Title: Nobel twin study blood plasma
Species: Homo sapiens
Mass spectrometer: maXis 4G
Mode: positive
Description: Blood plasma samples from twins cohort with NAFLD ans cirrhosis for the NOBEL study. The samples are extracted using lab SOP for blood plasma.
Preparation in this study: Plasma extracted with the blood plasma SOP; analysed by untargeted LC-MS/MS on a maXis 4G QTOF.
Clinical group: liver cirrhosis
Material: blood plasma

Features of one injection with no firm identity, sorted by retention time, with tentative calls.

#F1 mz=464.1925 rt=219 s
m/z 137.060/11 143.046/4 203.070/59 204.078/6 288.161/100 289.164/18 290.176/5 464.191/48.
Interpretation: Ion formula probably C23H30NO9+. A better scan would help confirm this.

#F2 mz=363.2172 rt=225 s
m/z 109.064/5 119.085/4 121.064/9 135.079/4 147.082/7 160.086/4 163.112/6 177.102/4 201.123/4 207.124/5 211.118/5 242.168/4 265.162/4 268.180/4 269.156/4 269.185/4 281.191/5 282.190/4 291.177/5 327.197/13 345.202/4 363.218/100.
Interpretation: Ion C21H31O5+, likely [M+H]+ of C21H30O5; structure open.

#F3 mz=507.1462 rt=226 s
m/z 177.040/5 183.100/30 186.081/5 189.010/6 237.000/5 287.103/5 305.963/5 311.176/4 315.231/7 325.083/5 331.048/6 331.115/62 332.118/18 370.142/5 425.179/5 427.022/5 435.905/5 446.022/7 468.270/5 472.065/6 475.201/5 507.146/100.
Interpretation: Ion formula probably C22H28NaO12+.
